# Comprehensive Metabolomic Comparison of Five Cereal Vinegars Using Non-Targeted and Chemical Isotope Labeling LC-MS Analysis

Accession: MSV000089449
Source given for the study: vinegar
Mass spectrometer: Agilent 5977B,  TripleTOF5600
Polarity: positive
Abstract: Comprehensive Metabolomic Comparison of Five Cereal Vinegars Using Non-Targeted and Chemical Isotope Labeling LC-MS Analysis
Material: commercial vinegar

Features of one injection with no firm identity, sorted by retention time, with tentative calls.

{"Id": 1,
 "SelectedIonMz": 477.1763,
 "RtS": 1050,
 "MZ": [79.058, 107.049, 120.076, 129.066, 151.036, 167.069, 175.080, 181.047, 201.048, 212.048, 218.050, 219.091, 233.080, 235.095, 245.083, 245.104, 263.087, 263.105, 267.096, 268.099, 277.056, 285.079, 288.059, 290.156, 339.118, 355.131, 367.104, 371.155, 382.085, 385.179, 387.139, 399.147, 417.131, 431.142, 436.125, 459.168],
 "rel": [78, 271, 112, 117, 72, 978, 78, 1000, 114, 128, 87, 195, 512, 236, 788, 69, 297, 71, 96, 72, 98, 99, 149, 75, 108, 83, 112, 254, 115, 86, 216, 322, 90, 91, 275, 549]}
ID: Precursor loses H2O to 459.168. Fragments with one fitting formula: 129.066 C5H9N2O2+. Ranked ion formulas (unconfirmed): C25H25N4O6+ 0.20. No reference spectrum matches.

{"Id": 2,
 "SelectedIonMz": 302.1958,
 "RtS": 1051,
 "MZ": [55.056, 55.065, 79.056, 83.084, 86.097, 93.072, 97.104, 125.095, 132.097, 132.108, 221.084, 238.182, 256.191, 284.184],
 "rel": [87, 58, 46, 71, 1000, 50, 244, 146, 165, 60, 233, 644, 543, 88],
 "annotation": ["", "", "", "", "C5H12N+", "", "", "", "", "", "", "C14H24NO2+", "C14H26NO3+", ""]}
ID: Tentative composition C15H28NO5+. The call may need more than this one scan.

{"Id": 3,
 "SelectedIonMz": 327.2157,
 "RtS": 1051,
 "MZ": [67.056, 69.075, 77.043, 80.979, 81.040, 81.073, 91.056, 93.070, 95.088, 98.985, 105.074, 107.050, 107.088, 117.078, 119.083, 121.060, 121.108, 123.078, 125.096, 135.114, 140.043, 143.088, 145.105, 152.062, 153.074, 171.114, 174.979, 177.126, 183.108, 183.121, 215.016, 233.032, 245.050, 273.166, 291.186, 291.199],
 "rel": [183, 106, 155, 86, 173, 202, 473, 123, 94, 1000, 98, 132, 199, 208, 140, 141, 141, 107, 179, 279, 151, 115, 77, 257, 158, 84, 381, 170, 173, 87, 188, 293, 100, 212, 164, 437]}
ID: Tentative composition C18H31O5+. This scan alone may not settle the call. Much of the strong signal is not assigned to this ion.

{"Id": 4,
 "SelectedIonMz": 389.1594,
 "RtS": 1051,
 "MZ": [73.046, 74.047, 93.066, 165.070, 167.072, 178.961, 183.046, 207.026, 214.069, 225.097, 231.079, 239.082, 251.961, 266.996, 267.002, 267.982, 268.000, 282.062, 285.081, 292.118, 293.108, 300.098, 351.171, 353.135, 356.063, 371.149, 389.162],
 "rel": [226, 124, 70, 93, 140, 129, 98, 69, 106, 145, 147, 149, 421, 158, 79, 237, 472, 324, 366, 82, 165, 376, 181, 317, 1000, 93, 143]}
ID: Tentative composition C21H25O7+. Much of the strong signal is not assigned to this ion.

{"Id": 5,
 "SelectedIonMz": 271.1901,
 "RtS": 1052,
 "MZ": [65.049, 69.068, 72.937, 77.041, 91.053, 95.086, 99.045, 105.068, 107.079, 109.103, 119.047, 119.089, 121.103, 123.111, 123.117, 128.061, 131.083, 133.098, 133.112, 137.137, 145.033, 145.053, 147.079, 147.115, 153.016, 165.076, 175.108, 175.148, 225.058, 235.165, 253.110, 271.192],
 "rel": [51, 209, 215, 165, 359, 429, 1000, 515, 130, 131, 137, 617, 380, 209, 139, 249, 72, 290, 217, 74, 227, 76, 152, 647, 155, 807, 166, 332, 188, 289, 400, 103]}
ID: Tentative composition C15H27O4+.

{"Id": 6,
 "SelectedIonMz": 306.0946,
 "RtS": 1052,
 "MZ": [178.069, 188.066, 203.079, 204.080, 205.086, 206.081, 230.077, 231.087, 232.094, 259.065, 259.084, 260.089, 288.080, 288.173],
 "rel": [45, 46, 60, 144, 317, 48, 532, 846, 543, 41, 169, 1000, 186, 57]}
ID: Ion formula C18H13N2O3+; adduct and structure open. What was isolated is the M+1 isotope of that ion.

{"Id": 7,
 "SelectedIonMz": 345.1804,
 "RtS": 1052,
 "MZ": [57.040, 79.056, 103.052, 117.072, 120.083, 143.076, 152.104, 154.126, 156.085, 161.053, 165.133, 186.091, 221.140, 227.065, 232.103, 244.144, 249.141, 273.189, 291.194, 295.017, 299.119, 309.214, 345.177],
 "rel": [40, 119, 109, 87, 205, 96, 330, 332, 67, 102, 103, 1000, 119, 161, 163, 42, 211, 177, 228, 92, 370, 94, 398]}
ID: C19H25N2O4+; most likely C19H24N2O4 as [M+H]+. No structure assigned. Much of the strong signal is not assigned to this ion.

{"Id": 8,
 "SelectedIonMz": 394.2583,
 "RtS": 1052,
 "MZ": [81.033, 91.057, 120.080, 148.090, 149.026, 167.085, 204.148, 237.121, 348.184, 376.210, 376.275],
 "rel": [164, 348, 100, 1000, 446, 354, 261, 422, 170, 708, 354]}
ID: Tentative composition C22H36NO5+.

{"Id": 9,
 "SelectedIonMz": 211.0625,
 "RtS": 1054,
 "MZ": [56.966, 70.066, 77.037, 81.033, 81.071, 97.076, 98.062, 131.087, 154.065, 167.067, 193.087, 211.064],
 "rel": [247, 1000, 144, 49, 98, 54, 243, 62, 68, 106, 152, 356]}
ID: Fragments with one fitting formula: 131.087 C10H11+, 97.076 C5H9N2+, 70.066 C4H8N+. Ranked ion formulas (unconfirmed): C10H12ClN2O+ 0.09. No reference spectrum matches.

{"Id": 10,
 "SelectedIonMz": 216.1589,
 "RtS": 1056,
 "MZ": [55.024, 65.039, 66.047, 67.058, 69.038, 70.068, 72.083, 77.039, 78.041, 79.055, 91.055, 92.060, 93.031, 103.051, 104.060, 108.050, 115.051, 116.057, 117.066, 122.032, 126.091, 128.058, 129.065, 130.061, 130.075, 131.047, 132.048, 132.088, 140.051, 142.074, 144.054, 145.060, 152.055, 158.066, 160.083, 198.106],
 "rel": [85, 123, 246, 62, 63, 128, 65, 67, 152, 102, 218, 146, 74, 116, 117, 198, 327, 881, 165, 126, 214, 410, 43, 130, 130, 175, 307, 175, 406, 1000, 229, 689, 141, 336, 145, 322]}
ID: Tentative composition C11H22NO3+. Much of the strong signal is not assigned to this ion.

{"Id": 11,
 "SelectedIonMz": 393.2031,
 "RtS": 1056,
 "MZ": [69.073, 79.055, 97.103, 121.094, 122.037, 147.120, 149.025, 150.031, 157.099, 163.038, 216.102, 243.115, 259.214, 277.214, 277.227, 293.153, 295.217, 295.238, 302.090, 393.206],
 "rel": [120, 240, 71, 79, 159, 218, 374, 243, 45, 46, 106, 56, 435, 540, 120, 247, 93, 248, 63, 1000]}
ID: Tentative composition C23H30NaO4+.

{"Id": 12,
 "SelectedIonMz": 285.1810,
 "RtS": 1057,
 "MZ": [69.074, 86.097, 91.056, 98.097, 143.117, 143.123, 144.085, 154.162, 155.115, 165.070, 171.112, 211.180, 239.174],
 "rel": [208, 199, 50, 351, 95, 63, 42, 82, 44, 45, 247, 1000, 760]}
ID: Precursor loses C2H2O3 to 211.180. Fragments with one fitting formula: 98.097 C6H12N+, 86.097 C5H12N+. No confident formula. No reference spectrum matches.

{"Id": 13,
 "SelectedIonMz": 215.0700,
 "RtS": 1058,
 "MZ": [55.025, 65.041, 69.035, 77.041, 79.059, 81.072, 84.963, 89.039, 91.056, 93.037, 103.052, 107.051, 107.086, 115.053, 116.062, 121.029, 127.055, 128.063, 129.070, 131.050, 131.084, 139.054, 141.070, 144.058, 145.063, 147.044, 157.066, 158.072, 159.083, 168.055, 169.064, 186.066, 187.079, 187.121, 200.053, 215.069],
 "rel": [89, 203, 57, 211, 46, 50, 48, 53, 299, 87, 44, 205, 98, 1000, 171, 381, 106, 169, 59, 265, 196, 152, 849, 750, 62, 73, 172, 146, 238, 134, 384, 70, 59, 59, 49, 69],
 "annotation": ["", "", "", "", "", "", "", "C7H5+", "C7H7+", "", "", "", "", "", "C9H8+•", "C7H5O2+", "C10H7+", "C10H8+•", "C10H9+", "C9H7O+", "", "C11H7+", "C11H9+", "C10H8O+•", "", "C9H7O2+", "C11H9O+", "C11H10O+•", "", "", "", "", "", "", "", "C13H11O3+ (precursor)"]}
ID: C13H11O3+; most likely C13H10O3 as [M+H]+. No structure assigned.

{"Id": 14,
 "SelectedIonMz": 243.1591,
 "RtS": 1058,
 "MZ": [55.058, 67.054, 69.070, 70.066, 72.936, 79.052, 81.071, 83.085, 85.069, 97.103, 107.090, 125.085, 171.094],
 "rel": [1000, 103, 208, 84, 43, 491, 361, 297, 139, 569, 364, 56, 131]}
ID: C13H23O4+; most likely C13H22O4 as [M+H]+. No structure assigned. Much of the strong signal is not assigned to this ion.

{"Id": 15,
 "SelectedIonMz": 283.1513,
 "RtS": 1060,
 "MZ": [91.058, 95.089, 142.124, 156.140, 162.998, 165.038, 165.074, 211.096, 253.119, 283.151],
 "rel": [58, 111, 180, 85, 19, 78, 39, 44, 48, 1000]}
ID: Ion formula C13H24NaO5+; adduct and structure open. Another ion of the same compound would help confirm this.

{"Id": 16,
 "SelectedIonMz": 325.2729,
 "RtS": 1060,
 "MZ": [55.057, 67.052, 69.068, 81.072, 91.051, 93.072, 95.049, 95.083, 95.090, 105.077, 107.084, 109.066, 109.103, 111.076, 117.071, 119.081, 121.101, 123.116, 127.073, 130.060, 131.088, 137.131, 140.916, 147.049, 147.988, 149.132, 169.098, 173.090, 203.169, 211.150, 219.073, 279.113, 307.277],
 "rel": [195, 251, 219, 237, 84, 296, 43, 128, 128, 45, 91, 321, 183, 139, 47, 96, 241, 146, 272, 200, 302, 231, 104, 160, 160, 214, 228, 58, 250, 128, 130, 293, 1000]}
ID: Tentative composition C20H37O3+. Much of the strong signal is not assigned to this ion.
